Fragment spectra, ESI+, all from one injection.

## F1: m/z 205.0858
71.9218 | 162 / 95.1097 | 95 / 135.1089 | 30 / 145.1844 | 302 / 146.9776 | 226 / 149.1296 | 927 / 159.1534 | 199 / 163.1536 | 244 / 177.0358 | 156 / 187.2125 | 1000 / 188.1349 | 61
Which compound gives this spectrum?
Best ion formula, uncertain: C12H13O3+. A better scan would help confirm this. Much of the strong signal is not assigned to this ion. Eluted at 11 s.

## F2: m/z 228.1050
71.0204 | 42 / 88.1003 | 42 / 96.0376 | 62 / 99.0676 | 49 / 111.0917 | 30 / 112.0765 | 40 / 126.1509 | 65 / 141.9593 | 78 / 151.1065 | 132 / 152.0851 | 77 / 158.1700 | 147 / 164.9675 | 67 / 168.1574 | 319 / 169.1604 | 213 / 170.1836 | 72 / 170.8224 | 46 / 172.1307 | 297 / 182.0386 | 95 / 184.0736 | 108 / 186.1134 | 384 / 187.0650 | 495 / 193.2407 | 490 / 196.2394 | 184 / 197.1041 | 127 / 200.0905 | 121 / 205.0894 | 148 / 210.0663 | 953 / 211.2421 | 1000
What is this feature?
Small ions: 151.1065 C5H15N2O3+. Eluted at 22 s.

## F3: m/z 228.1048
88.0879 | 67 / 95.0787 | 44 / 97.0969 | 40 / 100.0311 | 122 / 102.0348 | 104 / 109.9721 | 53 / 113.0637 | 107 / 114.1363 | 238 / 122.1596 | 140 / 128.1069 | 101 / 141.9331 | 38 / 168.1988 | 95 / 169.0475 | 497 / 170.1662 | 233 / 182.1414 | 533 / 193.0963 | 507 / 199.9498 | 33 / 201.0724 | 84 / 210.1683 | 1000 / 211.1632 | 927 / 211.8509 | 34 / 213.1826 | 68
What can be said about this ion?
Small ions: 102.0348 C7H4N+. Eluted at 65 s.

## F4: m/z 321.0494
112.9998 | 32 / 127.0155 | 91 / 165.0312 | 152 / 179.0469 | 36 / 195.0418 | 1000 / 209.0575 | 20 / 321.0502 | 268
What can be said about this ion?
Tentative formulas, best first: C15H8F3N2O3+ (100% of fragment height); C8H19O9P2+ (100% of fragment height). The first would be C15H7F3N2O3 as [M+H]+. Assuming C15H8F3N2O3+: assigned ions: 195.0418 C11H6F3+, 165.0312 C7H5N2O3+, 127.0155 C4H3N2O3+. Eluted at 136 s.

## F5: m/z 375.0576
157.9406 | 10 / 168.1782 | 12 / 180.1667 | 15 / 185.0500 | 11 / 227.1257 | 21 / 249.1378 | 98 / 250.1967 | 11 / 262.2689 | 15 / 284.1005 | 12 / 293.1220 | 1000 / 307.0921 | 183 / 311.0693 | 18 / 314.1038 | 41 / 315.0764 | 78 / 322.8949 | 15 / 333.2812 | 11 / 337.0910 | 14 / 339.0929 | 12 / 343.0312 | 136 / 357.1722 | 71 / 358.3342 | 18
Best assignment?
Best ion formula, uncertain: C9H22NaO10P2+. This ion alone may not settle the call. Eluted at 148 s.

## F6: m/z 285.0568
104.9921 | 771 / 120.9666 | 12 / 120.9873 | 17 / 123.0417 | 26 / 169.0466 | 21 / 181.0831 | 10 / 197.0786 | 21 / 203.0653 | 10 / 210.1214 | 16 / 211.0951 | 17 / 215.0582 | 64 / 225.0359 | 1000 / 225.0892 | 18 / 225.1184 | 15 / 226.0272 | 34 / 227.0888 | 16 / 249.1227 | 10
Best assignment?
Mass differences fit C2H4O2 to 225.0359, C6H12O6 to 104.9921. Tentative formulas, best first: C8H17N2O5S2+ (74% of fragment height). Eluted at 158 s.

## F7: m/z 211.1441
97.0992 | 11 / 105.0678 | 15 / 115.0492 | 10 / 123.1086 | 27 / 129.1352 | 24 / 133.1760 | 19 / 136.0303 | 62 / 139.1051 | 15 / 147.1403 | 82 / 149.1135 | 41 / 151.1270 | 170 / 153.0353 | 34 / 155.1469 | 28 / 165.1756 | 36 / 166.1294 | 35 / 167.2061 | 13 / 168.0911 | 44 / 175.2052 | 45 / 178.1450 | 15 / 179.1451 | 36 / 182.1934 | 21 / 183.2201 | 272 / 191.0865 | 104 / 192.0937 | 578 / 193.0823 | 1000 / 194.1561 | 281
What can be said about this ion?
Composition C11H19N2O2+; not identified further. A better scan would help confirm this. Much of the strong signal is not assigned to this ion. Eluted at 164 s.

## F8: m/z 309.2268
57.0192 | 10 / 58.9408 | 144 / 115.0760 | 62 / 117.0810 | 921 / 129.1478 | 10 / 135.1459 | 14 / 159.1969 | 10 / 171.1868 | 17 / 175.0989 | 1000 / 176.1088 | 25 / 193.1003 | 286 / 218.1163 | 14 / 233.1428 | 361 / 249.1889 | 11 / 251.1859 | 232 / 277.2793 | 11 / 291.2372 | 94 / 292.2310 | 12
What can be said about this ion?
Composition C15H33O6+; not identified further. A better scan would help confirm this. Much of the strong signal is not assigned to this ion. Eluted at 176 s.

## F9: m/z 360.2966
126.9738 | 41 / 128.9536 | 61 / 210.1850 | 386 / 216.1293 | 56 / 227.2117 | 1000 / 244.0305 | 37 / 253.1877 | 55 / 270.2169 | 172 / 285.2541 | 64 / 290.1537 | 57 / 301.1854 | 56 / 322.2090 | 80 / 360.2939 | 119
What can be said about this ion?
Unknown. Eluted at 177 s.

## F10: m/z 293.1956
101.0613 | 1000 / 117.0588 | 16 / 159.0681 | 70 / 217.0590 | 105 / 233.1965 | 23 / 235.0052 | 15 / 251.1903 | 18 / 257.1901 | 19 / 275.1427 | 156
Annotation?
Composition C14H29O6+; not identified further. A better scan would help confirm this. Confidence 0.97. Eluted at 185 s.
Annotated peaks: 101.0613: C5H9O2+

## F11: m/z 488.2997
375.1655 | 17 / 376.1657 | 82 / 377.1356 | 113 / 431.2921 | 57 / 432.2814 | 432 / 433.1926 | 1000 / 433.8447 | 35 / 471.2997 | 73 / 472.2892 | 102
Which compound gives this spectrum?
Composition C29H44O4P+; not identified further. The selected precursor is its M+1 isotope peak. Eluted at 367 s.

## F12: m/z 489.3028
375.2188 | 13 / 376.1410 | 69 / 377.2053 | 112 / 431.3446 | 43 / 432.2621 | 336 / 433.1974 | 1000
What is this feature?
Best ion formula, uncertain: C29H44O4P+. The selected precursor is its M+2 isotope peak. Eluted at 376 s.

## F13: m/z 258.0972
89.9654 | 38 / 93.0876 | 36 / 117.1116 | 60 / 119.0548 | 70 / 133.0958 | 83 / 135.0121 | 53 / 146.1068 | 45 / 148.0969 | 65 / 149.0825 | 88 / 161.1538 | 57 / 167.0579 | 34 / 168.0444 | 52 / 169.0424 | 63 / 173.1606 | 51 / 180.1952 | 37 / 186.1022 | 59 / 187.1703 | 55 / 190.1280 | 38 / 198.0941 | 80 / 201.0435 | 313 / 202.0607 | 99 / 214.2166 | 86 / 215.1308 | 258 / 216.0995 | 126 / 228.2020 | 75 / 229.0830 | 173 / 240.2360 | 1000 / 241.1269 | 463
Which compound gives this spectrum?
Small ions: 148.0969 C6H14NO3+. Eluted at 438 s.

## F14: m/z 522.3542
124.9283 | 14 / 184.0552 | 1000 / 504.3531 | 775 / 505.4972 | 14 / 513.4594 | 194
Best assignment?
Composition C26H53NO7P+; not identified further. A better scan would help confirm this. Much of the strong signal is not assigned to this ion. Eluted at 449 s.

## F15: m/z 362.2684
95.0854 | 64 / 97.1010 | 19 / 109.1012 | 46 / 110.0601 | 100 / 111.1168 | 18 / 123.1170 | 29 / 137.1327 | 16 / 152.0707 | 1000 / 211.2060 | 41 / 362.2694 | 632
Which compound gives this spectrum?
Tentatively (4-acetamidophenyl) tetradecanoate, CCCCCCCCCCCCCC(=O)Oc1ccc(NC(C)=O)cc1 or a related isomer (C22H35NO3, [M+H]+). Confidence 0.57. Eluted at 565 s.
Annotated peaks: 95.0854: C7H11+; 109.1012: C8H13+; 110.0601: C6H8NO+; 152.0707: C8H10NO2+; 211.2060: C14H27O+; 362.2694: precursor
Chance of each structure for C22H35NO3 [M+H]+: (4-acetamidophenyl) tetradecanoate, CCCCCCCCCCCCCC(=O)Oc1ccc(NC(C)=O)cc1: 0.57; other: 0.43

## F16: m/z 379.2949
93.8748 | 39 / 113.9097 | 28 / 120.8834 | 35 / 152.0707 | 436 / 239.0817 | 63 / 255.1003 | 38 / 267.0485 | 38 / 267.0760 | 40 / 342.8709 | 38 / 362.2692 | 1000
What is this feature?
Best ion formula, uncertain: C22H39N2O3+. Confidence 0.81. Eluted at 567 s.
Annotated peaks: 152.0707: C8H10NO2+; 362.2692: C22H36NO3+ (loss of NH3)

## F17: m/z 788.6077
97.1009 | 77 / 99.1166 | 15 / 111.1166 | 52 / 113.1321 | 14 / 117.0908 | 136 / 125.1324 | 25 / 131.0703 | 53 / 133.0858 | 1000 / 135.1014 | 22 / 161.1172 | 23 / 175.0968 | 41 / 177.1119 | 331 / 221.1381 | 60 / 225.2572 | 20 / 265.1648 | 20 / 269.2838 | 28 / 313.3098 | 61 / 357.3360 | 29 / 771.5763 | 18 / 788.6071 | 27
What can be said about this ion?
Tentatively CCCCCCCCCCCCCCCCOCCOCCOCCOCCOCCOCCOCCOCCOCCOCCOCCOCCO or a related isomer (C40H82O13, [M+NH4]+). Likely class: Organooxygen compounds. Confidence 0.58. Eluted at 577 s.
Annotated peaks: 97.1009: C7H13+; 111.1166: C8H15+; 117.0908: C6H13O2+; 131.0703: C6H11O3+; 133.0858: C6H13O3+; 175.0968: C8H15O4+; 177.1119: C8H17O4+; 221.1381: C10H21O5+; 313.3098: C20H41O2+; 788.6071: precursor
Chance of each structure for C40H82O13 [M+NH4]+: CCCCCCCCCCCCCCCCOCCOCCOCCOCCOCCOCCOCCOCCOCCOCCOCCOCCO: 0.58; CCCCCCCCC(CCCCCC)COCCOCCOCCOCCOCCOCCOCCOCCOCCOCCOCCOCCO: 0.04; other: 0.38

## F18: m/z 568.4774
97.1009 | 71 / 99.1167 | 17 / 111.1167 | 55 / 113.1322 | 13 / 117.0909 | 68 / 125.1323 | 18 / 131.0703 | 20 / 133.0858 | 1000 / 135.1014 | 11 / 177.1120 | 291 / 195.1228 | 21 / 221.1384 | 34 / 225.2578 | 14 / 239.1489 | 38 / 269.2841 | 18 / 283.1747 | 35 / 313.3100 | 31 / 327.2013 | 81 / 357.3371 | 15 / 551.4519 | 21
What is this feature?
Tentatively CCCCCCCCCCCCCCCCOCCOCCOCCOCCOCCOCCOCCO or a related isomer (C30H62O8, [M+NH4]+). Confidence 0.64. Eluted at 628 s.
Annotated peaks: 97.1009: C7H13+; 111.1167: C8H15+; 117.0909: C6H13O2+; 327.2013: C14H31O8+
Chance of each structure for C30H62O8 [M+NH4]+: CCCCCCCCCCCCCCCCOCCOCCOCCOCCOCCOCCOCCO: 0.64; other: 0.36

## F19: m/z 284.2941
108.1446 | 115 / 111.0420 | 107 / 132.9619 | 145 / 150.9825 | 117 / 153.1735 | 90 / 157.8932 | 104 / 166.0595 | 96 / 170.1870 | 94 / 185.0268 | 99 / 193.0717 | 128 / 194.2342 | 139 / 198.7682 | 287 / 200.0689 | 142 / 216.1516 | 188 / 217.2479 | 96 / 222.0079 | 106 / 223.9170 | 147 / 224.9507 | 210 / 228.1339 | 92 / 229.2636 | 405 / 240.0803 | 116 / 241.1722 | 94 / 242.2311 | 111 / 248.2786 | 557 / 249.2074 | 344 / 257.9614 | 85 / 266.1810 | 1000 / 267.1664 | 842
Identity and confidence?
Best ion formula, uncertain: C18H38NO+. Much of the strong signal is not assigned to this ion. Eluted at 631 s.

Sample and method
Organism or sample type: Homo sapiens
Mass spectrometer: LTQ Velos ETD
Method: lipidomics LC-MS/MS positive mode
Clinical group: reference population (no known metabolic disease)
Material: cerebrospinal fluid
Data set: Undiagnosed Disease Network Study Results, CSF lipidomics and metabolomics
